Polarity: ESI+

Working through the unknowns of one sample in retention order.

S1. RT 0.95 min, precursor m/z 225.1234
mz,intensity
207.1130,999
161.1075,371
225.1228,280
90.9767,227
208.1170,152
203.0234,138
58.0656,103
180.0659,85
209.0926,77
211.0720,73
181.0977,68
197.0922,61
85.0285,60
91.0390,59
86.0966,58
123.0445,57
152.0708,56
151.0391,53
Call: Likely formula C11H16N2O3 ([M+H]+, ion C11H17N2O3+). This scan alone may not settle the call.
Assigned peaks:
  58.0656 = C3H8N+ (C8H9NO3 lost)
  85.0285 = C4H5O2+ (C7H12N2O lost)
  86.0966 = C5H12N+ (C6H5NO3 lost)
  91.0390 = C3H7O3+ (C8H10N2 lost)
  123.0445 = C7H7O2+ (C4H10N2O lost)
  151.0391 = C8H7O3+ (C3H10N2 lost)
  152.0708 = C8H10NO2+ (C3H7NO lost)
  161.1075 = C10H13N2+ (CH2O2 + H2O lost)
  180.0659 = C9H10NO3+ (C2H7N lost)
  181.0977 = C9H13N2O2+ (C2H4O lost)
  197.0922 = C9H13N2O3+ (C2H4 lost)
  207.1130 = C11H15N2O2+ (H2O lost)
  209.0926 = C10H13N2O3+ (CH4 lost)
  225.1228 = C11H17N2O3+ precursor

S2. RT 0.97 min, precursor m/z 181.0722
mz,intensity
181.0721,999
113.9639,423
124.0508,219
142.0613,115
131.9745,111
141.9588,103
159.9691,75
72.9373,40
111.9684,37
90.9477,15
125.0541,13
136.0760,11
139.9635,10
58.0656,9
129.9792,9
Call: The ion is C7H9N4O2+.

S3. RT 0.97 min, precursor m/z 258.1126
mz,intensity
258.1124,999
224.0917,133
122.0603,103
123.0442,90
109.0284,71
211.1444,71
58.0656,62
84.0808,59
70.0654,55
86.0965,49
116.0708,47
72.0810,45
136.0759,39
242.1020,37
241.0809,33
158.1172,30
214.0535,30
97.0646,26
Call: Ion formula probably C15H16NO3+. This scan alone may not settle the call.
Assigned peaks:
  58.0656 = C3H8N+
  70.0654 = C4H8N+ (C11H8O3 lost)
  72.0810 = C4H10N+ (C11H6O3 lost)
  84.0808 = C5H10N+ (C10H6O3 lost)
  97.0646 = C6H9O+ (C9H7NO2 lost)
  109.0284 = C6H5O2+ (C9H11NO lost)
  116.0708 = C5H10NO2+ (C10H6O lost)
  122.0603 = C7H8NO+ (C8H8O2 lost)
  123.0442 = C7H7O2+ (C8H9NO lost)
  136.0759 = C8H10NO+ (C7H6O2 lost)
  258.1124 = C15H16NO3+ precursor

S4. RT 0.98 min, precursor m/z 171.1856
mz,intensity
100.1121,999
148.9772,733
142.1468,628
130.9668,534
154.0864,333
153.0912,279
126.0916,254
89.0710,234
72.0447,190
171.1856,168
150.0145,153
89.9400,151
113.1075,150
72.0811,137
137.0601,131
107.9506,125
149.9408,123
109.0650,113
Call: Likely formula C10H22N2 ([M+H]+, ion C10H23N2+). Some main peaks are unassigned, so the spectrum may be mixed.

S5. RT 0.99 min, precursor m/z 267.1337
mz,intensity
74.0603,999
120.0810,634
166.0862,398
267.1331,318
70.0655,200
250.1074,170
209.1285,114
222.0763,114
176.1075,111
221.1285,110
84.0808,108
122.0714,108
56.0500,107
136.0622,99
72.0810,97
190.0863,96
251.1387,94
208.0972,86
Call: [M+H]+ of C13H18N2O4; probably H-Thr-Phe-OH, CC(O)C(N)C(=O)NC(Cc1ccccc1)C(=O)O or a near isomer. Class: Carboxylic acids and derivatives.
Assigned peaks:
  56.0500 = C3H6N+
  70.0655 = C4H8N+ (C9H11NO4 lost)
  72.0810 = C4H10N+ (C9H9NO4 lost)
  74.0603 = C3H8NO+ (C10H11NO3 lost)
  84.0808 = C5H10N+ (C8H9NO4 lost)
  120.0810 = C8H10N+ (C5H9NO4 lost)
  166.0862 = C9H12NO2+ (C4H7NO2 lost)
  176.1075 = C11H14NO+ (C2H5NO3 lost)
  190.0863 = C11H12NO2+ (C2H7NO2 lost)
  208.0972 = C11H14NO3+ (C2H5NO lost)
  209.1285 = C11H17N2O2+ (C2H2O2 lost)
  221.1285 = C12H17N2O2+ (CH2O2 lost)
  222.0763 = C11H12NO4+ (C2H7N lost)
  250.1074 = C13H16NO4+ (NH3 lost)
  267.1331 = C13H19N2O4+ precursor
Structure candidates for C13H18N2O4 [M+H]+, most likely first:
  79% H-Thr-Phe-OH, CC(O)C(N)C(=O)NC(Cc1ccccc1)C(=O)O
  21% none of these

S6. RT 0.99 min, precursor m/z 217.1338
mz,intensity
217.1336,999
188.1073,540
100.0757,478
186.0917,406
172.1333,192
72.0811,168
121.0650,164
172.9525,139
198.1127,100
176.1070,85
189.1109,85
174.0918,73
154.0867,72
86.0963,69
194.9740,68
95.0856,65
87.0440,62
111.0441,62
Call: Ion formula probably C13H17N2O+.
Assigned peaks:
  72.0811 = C4H10N+ (C9H7NO lost)
  86.0963 = C5H12N+ (C8H5NO lost)
  95.0856 = C7H11+ (C6H6N2O lost)
  100.0757 = C5H10NO+ (C8H7N lost)
  121.0650 = C8H9O+ (C5H8N2 lost)
  174.0918 = C11H12NO+ (C2H5N lost)
  176.1070 = C11H14NO+ (C2H3N lost)
  186.0917 = C12H12NO+ (CH5N lost)
  188.1073 = C12H14NO+ (CH3N lost)
  217.1336 = C13H17N2O+ precursor

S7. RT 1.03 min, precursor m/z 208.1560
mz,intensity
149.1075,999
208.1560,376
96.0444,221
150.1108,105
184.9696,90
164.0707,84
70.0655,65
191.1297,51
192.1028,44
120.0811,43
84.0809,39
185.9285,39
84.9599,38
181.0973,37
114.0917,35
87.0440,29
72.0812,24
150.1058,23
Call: Ion formula probably C10H18N5+. The call may need more than this one scan.
Assigned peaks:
  70.0655 = C4H8N+ (C6H10N4 lost)
  120.0811 = C8H10N+ (C2H8N4 lost)
  149.1075 = C9H13N2+ (CH5N3 lost)
  191.1297 = C10H15N4+ (NH3 lost)
  208.1560 = C10H18N5+ precursor
Structure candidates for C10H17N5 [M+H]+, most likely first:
  12% 2-[4-(pyridin-2-ylamino)butyl]guanidine, NC(N)=NCCCCNc1ccccn1
  88% none of these

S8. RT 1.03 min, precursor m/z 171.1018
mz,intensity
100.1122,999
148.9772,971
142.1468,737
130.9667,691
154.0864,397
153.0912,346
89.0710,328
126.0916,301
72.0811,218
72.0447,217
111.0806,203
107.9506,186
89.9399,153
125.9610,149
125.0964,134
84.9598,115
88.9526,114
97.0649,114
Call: Ion formula probably C9H15O3+. Some main peaks are unassigned, so the spectrum may be mixed.
